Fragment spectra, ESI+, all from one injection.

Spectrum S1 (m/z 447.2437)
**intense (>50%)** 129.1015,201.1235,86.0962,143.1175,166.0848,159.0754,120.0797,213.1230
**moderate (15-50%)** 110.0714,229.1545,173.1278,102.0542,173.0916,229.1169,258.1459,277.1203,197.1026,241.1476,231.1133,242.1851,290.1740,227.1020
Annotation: Small ions: 173.0916 C7H13N2O3+, 159.0754 C6H11N2O3+, 143.1175 C7H15N2O+, 102.0542 C4H8NO2+, 86.0962 C5H12N+. Possible markers: 86.0962 (leucine or isoleucine immonium). No formula scored well. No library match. RT = 2.8 min

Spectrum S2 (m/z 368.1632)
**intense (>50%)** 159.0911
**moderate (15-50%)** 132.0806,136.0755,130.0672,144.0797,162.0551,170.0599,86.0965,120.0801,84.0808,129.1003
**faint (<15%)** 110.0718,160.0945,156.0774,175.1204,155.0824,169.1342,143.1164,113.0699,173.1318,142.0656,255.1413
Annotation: Small ions: 173.1318 C13H17+, 159.0911 C10H11N2+, 144.0797 C10H10N+, 136.0755 C8H10NO+, 132.0806 C9H10N+, 120.0801 C8H10N+, 86.0965 C5H12N+, 84.0808 C5H10N+. Possible markers: 159.0911 (tryptophan immonium), 136.0755 (tyrosine immonium), 120.0801 (phenylalanine immonium). No formula scored well. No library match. RT = 2.9 min

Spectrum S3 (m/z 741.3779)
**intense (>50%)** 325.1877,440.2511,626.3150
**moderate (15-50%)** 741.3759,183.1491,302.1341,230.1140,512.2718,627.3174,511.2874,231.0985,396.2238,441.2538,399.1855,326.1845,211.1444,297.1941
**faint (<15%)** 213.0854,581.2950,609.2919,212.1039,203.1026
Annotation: C32H53N8O12+; most likely C32H52N8O12 as [M+H]+. No structure assigned. Confidence 0.70. RT = 2.9 min.
Peak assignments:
- 741.3759 C32H53N8O12+ (precursor)
- 396.2238 C18H30N5O5+
- 326.1845 C19H24N3O2+
- 325.1877 C16H21N8+
- 231.0985 C10H11N6O+
- 230.1140 C10H12N7+
- 211.1444 C11H19N2O2+
- 183.1491 C10H19N2O+

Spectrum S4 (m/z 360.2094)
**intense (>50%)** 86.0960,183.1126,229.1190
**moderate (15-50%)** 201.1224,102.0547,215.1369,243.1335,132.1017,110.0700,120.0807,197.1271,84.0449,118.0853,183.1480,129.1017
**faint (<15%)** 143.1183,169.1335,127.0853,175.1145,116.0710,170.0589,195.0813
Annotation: Small ions: 169.1335 C9H17N2O+, 132.1017 C6H14NO2+, 129.1017 C6H13N2O+, 120.0807 C8H10N+, 118.0853 C5H12NO2+, 116.0710 C5H10NO2+, 102.0547 C4H8NO2+, 86.0960 C5H12N+. Possible markers: 120.0807 (phenylalanine immonium), 86.0960 (leucine or isoleucine immonium). No formula scored well. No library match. RT = 2.8 min

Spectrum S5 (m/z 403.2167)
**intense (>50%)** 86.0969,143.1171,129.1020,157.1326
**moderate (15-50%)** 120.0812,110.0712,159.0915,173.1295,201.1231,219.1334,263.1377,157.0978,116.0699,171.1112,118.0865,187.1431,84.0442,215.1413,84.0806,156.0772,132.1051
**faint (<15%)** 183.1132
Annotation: Small ions: 159.0915 C10H11N2+, 129.1020 C6H13N2O+, 118.0865 C5H12NO2+, 116.0699 C5H10NO2+, 110.0712 C5H8N3+, 86.0969 C5H12N+, 84.0806 C5H10N+, 84.0442 C4H6NO+. Possible markers: 159.0915 (tryptophan immonium), 110.0712 (histidine immonium), 86.0969 (leucine or isoleucine immonium). No formula scored well. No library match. RT = 2.8 min

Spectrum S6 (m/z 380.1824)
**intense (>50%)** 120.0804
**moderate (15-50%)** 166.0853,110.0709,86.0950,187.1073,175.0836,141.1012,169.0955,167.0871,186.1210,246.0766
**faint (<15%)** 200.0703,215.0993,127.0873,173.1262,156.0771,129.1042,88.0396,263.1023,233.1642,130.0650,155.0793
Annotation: C18H26N3O6+; most likely C18H25N3O6 as [M+H]+. No structure assigned. Confidence 0.93. RT = 2.9 min.
Structure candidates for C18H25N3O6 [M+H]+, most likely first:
- Val-Asp-Phe, CC(C)C(N)C(=O)NC(CC(=O)O)C(=O)NC(Cc1ccccc1)C(=O)O: 18%
- something else: 82%
Peak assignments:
- 263.1023 C13H15N2O4+
- 233.1642 C14H21N2O+
- 200.0703 C12H10NO2+
- 187.1073 C8H15N2O3+
- 166.0853 C9H12NO2+
- 156.0771 C6H10N3O2+
- 141.1012 C7H13N2O+
- 130.0650 C9H8N+
- 120.0804 C8H10N+
- 110.0709 C5H8N3+
- 88.0396 C3H6NO2+

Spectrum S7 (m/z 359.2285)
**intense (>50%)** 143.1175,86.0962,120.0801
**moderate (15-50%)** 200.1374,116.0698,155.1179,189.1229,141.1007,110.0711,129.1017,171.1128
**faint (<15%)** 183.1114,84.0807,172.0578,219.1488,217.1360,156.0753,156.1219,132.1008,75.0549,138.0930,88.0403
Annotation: Best ion formula, uncertain: C16H31N4O5+. Confidence 0.52. RT = 2.9 min.
Structure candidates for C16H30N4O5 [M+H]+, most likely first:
- CC(C)CC(NC(=O)CNC(=O)C(CC(C)C)NC(=O)CN)C(=O)O: 15%
- something else: 85%
Peak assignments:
- 219.1488 C13H19N2O+
- 189.1229 C8H17N2O3+
- 183.1114 C9H15N2O2+
- 172.0578 C5H8N4O3+•
- 171.1128 C8H15N2O2+
- 155.1179 C8H15N2O+
- 143.1175 C7H15N2O+
- 132.1008 C6H14NO2+
- 129.1017 C6H13N2O+
- 120.0801 C8H10N+
- 116.0698 C5H10NO2+
- 110.0711 C5H8N3+
- 86.0962 C5H12N+
- 84.0807 C5H10N+
- 75.0549 C2H7N2O+

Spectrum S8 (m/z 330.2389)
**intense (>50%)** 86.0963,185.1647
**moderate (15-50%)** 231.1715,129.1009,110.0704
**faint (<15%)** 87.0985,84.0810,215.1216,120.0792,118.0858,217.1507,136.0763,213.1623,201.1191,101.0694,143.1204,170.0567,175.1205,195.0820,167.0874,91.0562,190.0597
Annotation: Tentatively Ile-Val-Val, CCC(C)C(N)C(=O)NC(C(=O)NC(C(=O)O)C(C)C)C(C)C or a related isomer (C16H31N3O4, [M+H]+). Likely class: Polypeptides. A better scan would help confirm this. Confidence 0.51. RT = 2.9 min.
Structure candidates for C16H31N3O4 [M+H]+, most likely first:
- Ile-Val-Val, CCC(C)C(N)C(=O)NC(C(=O)NC(C(=O)O)C(C)C)C(C)C: 18%
- Leu-Val-Val, CC(C)CC(N)C(=O)NC(C(=O)NC(C(=O)O)C(C)C)C(C)C: 16%
- Val-Leu-Val, CC(C)CC(NC(=O)C(N)C(C)C)C(=O)NC(C(=O)O)C(C)C: 3%
- something else: 63%
Peak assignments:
- 231.1715 C14H21N3+•
- 185.1647 C10H21N2O+
- 129.1009 C6H13N2O+
- 118.0858 C5H12NO2+
- 110.0704 C5H8N3+
- 86.0963 C5H12N+
- 84.0810 C5H10N+

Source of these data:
Organism: Mus musculus
Mass spectrometer: maXis
Preparation in this study: Frozen tissue extracted with methanol-water (4:1); reverse phase C18 LC-MS/MS, positive electrospray, maXis II QTOF.
Treatment: gavage of labeled Tyr-CA
Sex: male
Extract: methanol-water (4:1)
Material: small intestine
Medium: normal chow
Latitude and longitude as deposited: 32.88 N, 117.23 W
Method: C18 reverse phase, ESI positive, maXis II
Project: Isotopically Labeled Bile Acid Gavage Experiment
Keywords: bile acids, stable isotope labeling
